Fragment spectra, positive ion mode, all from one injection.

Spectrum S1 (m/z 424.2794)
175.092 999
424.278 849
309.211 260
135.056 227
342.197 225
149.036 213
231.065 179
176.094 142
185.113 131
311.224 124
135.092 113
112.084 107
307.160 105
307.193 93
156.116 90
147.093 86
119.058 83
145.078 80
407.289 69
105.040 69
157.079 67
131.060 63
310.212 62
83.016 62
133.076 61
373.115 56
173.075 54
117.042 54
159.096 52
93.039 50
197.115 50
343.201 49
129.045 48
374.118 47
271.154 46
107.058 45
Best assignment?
Fragments with one fitting formula: 135.092 C8H11N2+, 133.076 C8H9N2+. No confident formula. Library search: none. RT 0.9 min.

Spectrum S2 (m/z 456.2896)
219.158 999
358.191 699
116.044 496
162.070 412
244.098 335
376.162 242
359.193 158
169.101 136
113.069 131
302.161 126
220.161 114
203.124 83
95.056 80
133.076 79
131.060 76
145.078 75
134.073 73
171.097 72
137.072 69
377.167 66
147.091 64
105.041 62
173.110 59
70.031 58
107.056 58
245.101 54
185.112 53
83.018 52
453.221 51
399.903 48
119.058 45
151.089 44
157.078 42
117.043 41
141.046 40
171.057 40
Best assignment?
Fragments with one fitting formula: 169.101 C13H13+, 147.091 C9H11N2+, 137.072 C7H9N2O+, 133.076 C8H9N2+. No confident formula. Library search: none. RT 0.7 min.

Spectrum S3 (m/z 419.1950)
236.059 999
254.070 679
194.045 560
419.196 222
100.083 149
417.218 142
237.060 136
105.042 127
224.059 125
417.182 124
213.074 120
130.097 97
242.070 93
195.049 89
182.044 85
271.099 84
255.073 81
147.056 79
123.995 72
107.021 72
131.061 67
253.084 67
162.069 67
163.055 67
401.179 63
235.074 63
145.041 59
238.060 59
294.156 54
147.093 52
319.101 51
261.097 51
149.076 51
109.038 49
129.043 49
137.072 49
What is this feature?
Fragments with one fitting formula: 131.061 C8H7N2+, 130.097 C5H12N3O+. No confident formula. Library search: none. RT 0.4 min.

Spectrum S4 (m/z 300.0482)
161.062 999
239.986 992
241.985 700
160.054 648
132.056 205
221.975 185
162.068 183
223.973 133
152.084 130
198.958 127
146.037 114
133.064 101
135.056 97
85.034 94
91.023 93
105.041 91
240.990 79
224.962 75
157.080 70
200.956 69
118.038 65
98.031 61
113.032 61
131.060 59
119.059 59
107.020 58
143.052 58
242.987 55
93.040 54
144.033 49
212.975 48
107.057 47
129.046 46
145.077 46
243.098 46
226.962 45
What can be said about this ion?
Fragments with one fitting formula: 132.056 C7H6N3+. No confident formula. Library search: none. RT 0.3 min.

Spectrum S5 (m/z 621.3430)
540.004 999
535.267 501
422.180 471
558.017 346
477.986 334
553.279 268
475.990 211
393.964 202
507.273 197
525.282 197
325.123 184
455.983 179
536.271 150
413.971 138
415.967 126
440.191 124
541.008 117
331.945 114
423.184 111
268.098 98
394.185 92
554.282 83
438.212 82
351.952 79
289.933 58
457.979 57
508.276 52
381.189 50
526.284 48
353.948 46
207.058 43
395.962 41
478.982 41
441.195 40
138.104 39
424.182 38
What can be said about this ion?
Tentative composition C30H49N6O6S+. Another ion of the same compound would help confirm this. Much of the strong signal is not assigned to this ion. RT 0.9 min.

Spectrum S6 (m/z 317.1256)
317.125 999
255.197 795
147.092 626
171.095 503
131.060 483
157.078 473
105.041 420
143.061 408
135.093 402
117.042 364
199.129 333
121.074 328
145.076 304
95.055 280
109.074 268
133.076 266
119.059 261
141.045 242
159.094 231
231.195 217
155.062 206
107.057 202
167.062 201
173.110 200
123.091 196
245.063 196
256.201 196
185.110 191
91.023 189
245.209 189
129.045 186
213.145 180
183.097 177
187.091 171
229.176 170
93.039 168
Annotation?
Fragments with one fitting formula: 145.076 C9H9N2+, 141.045 C9H5N2+, 133.076 C8H9N2+, 129.045 C8H5N2+. No confident formula. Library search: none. RT 0.8 min.

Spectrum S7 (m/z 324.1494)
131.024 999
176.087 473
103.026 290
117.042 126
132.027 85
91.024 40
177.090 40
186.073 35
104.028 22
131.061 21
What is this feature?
No confident formula. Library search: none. RT 1.0 min.

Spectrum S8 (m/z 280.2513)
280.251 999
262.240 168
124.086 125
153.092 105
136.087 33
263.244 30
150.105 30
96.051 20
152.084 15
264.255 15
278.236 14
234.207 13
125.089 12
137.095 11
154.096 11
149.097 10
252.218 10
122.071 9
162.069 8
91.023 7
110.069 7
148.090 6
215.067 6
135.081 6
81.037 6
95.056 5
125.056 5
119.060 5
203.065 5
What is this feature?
Losses from the precursor: H2O to 262.240. Fragments with one fitting formula: 136.087 C7H10N3+. No confident formula. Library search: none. RT 0.6 min.

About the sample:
Sample origin: Moorena bouillonii
Acquired on: impact HD
Study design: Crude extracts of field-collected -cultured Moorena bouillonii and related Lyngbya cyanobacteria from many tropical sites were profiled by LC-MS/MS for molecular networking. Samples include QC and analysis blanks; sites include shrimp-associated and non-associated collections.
Sample metadata: latitude and longitude as deposited: 13.44 N, 144.64 E; material: cyanobacterial biomass; extract: dichloromethane-methanol (2:1); shrimp association: nonshrimp; setting: Guam
Data set: Moorena bouillonii extracts
